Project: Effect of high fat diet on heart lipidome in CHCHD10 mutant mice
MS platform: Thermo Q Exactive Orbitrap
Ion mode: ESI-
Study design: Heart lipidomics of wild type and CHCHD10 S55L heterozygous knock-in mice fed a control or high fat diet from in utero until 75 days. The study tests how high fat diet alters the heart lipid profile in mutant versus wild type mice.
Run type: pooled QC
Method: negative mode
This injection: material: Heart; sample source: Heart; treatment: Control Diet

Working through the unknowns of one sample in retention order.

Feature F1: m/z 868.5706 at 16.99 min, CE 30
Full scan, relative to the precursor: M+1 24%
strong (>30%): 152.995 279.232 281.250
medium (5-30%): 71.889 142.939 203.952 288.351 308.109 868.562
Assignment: Best ion formula, uncertain: C47H83NO11P-.

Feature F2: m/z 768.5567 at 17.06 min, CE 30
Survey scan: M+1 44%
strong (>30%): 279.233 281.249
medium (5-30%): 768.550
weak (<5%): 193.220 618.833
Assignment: C43H79NO8P-; most likely C43H80NO8P as [M-H]-. No structure assigned. Likely class: Glycerophospholipids. This scan alone may not settle the call.
Candidates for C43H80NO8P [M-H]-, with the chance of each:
PE-NMe2(18:2(9Z,12Z)/18:1(9Z)), CCCCCC=CCC=CCCCCCCCC(=O)OCC(COP(=O)(O)OCCN(C)C)OC(=O)CCCCCCCC=CCCCCCCCC, p=0.13
PE-NMe2(18:1(9Z)/18:2(9Z,12Z)), CCCCCC=CCC=CCCCCCCCC(=O)OC(COC(=O)CCCCCCCC=CCCCCCCCC)COP(=O)(O)OCCN(C)C, p=0.03
other, p=0.84
Peak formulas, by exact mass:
768.550 precursor
281.249 C18H33O2-
279.233 C18H31O2-

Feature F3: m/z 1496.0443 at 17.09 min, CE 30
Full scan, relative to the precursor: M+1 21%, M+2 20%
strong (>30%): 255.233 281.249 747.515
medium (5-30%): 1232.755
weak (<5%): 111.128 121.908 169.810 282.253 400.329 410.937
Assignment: Best ion formula, uncertain: C80H153O20P2-.
Peak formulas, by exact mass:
410.937 C7H9O16P2-
281.249 C18H33O2-
255.233 C16H31O2-

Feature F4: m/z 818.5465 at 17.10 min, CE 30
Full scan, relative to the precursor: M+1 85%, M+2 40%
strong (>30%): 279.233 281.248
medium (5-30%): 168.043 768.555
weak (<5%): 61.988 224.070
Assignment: Best ion formula, uncertain: C44H82ClNO8P-.
Peak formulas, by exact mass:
281.248 C18H33O2-
279.233 C18H31O2-

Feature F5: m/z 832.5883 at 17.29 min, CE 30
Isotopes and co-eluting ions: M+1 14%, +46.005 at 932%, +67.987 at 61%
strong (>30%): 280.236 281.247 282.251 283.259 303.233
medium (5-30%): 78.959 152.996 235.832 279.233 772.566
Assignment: Best ion formula, uncertain: C48H83NO8P-. Another ion of the same compound would help confirm this.

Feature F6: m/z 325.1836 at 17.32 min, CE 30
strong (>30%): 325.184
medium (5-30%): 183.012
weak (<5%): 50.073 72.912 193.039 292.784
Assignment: Best ion formula, uncertain: C18H29O3S-.
Candidates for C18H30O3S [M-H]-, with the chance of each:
Dodecylbenzenesulfonic acid, CCCCCCCCCCCCc1ccc(S(=O)(=O)O)cc1, p=0.28
other, p=0.72
Peak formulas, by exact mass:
325.184 precursor
183.012 C8H7O3S-

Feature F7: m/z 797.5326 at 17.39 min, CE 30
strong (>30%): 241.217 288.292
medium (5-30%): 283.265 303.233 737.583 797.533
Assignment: Best ion formula, uncertain: C44H78O10P-. The spectrum may be mixed.

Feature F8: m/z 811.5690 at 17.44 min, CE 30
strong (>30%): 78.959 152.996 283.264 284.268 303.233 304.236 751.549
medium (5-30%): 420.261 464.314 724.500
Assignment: Likely the lipid PC O-36:5 (C44H80NO7P, [M+HCOO]-). The selected precursor is its M+1 isotope peak. The spectrum may be mixed.

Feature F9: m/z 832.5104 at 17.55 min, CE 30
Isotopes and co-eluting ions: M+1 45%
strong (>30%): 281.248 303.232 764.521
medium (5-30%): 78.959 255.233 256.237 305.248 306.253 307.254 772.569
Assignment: Likely the lipid PE 38:5 (C43H76NO8P, [M-H+HCOONa]-). Another ion of the same compound would help confirm this.
Peak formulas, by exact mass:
305.248 C20H33O2-
303.232 C20H31O2-
281.248 C18H33O2-
255.233 C16H31O2-
78.959 O3P-

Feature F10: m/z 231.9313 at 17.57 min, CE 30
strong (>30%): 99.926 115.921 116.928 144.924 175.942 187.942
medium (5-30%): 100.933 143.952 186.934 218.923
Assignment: Likely inorganic or metal-containing ion.

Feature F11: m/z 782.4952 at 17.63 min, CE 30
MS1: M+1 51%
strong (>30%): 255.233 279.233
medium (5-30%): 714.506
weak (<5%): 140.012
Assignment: Likely the lipid PE 34:2 (C39H74NO8P, [M-H+HCOONa]-). Another ion of the same compound would help confirm this.
Peak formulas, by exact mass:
279.233 C18H31O2-
255.233 C16H31O2-

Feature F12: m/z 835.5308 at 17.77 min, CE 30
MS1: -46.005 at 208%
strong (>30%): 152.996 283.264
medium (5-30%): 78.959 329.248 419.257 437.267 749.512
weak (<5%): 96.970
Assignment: Best ion formula, uncertain: C46H77NO10P-. The selected precursor is its M+1 isotope peak.

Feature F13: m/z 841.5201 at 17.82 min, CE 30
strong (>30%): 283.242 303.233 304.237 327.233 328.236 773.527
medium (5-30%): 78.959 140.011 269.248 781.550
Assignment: Best ion formula, uncertain: C43H79NaO12P-. Another ion of the same compound would help confirm this.

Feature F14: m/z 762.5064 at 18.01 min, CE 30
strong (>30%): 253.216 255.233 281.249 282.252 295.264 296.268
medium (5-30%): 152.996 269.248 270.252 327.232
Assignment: Likely the lipid PE 36:3 (C41H76NO8P, [M+Na-2H]-). Another ion of the same compound would help confirm this. The spectrum may be mixed.
Peak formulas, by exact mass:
327.232 C22H31O2-
295.264 C19H35O2-
281.249 C18H33O2-
269.248 C17H33O2-
255.233 C16H31O2-
253.216 C16H29O2-

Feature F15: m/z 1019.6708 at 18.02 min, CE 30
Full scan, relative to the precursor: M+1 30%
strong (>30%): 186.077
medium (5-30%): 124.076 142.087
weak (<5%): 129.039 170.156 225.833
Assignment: No formula scored well. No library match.

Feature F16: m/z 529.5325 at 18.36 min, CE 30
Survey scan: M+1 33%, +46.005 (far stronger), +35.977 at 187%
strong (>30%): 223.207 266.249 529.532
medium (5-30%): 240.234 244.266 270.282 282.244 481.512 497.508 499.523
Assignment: Formula candidates: C32H69N2O3- (score 0.26, explains 50%). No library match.

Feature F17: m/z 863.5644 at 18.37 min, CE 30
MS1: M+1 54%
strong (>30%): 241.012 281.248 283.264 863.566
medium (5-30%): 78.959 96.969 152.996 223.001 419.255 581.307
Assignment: [M-H]- of PS 42:6, C48H82NO10P. The selected precursor is its M+1 isotope peak.

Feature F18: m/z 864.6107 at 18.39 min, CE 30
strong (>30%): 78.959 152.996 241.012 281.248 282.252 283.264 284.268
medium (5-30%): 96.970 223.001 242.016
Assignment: Best ion formula, uncertain: C49H87NO9P-. The spectrum may be mixed.
Peak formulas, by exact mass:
283.264 C18H35O2-
281.248 C18H33O2-
241.012 C6H10O8P-
223.001 C6H8O7P-
152.996 C3H6O5P-
96.970 H2O4P-
78.959 O3P-

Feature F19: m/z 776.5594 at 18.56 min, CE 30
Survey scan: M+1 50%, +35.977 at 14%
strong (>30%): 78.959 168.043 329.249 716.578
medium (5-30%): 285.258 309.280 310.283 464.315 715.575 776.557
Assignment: Best ion formula, uncertain: C45H79NO7P-. The call may need more than this one scan.
Peak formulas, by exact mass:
776.557 precursor
464.315 C23H47NO6P-
329.249 C22H33O2-
309.280 C20H37O2-
285.258 C21H33-
168.043 C4H11NO4P-
78.959 O3P-

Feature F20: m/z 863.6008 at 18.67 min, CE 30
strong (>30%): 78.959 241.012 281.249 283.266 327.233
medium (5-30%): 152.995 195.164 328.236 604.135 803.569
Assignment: Ion formula C49H85NO9P-; adduct and structure open. Likely class: Glycerophospholipids. The selected precursor is its M+1 isotope peak. The spectrum may be mixed.

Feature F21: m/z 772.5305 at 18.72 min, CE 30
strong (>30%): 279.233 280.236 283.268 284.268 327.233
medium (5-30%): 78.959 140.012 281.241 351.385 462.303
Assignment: Likely the lipid PE O-40:8 (C45H76NO7P, [M-H]-). The spectrum may be mixed.

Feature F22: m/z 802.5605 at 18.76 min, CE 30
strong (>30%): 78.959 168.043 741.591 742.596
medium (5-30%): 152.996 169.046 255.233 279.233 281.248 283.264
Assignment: Best ion formula, uncertain: C43H81NO10P-. Likely class: Glycerophospholipids. The spectrum may be mixed.
Peak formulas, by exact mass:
283.264 C18H35O2-
281.248 C18H33O2-
279.233 C18H31O2-
255.233 C16H31O2-
168.043 C4H11NO4P-
152.996 C3H6O5P-
78.959 O3P-

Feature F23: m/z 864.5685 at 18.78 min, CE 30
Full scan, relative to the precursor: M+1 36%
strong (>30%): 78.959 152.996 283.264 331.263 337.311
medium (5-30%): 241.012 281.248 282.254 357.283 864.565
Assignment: [M-H]- of PI 36:1, C45H85O13P. The selected precursor is its M+1 isotope peak.

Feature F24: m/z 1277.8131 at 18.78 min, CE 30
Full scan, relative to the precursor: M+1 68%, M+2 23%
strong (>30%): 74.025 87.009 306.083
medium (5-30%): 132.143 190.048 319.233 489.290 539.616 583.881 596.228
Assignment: No formula scored well. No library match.

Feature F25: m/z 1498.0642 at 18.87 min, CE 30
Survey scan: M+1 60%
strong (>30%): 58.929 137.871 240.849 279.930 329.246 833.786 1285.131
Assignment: Ion formula C86H151N2O14P2-; adduct and structure open. Another ion of the same compound would help confirm this.

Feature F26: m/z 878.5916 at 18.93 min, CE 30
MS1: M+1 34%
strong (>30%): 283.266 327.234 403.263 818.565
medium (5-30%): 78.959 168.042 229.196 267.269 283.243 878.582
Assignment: Ion formula C49H85NO10P-; adduct and structure open.

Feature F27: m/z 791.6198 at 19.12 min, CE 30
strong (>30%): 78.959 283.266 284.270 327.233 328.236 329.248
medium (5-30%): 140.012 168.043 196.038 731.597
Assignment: Best ion formula, uncertain: C43H86N2O8P-. The selected precursor is its M+2 isotope peak. The spectrum may be mixed.

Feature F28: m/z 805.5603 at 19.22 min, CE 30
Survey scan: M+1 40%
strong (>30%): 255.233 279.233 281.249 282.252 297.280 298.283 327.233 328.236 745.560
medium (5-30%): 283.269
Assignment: Best ion formula, uncertain: C46H79NO8P-.

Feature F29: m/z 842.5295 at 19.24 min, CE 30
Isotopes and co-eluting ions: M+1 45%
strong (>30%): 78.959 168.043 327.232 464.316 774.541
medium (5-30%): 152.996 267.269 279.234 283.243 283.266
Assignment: Tentatively the lipid PE O-40:7 (C45H78NO7P, [M-H+HCOONa]-). Another ion of the same compound would help confirm this.
Peak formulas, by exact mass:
464.316 C30H42NO3-
327.232 C22H31O2-
283.243 C21H31-
267.269 C18H35O-
78.959 O3P-

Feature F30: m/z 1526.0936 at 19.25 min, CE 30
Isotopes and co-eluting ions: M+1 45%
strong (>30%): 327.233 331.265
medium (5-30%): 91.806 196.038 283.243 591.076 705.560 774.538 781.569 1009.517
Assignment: Best ion formula, uncertain: C88H155N2O14P2-.
Peak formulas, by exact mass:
331.265 C22H35O2-
196.038 C5H11NO5P-

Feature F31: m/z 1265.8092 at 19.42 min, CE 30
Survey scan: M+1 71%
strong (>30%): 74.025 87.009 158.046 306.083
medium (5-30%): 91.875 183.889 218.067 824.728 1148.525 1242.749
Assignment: No formula scored well. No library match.

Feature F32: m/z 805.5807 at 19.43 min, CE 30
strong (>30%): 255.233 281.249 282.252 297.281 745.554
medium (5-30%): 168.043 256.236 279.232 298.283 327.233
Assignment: Likely the lipid PC 34:1 (C42H82NO8P, [M+HCOO]-). The selected precursor is its M+1 isotope peak.

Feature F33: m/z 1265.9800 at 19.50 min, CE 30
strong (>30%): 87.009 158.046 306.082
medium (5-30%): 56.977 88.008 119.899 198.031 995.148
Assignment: No formula scored well. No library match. The spectrum may be mixed.

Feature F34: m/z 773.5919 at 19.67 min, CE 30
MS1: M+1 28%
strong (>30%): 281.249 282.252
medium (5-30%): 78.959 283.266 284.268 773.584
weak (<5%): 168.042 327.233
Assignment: Best ion formula, uncertain: C43H83NO8P-. The selected precursor is its M+1 isotope peak.
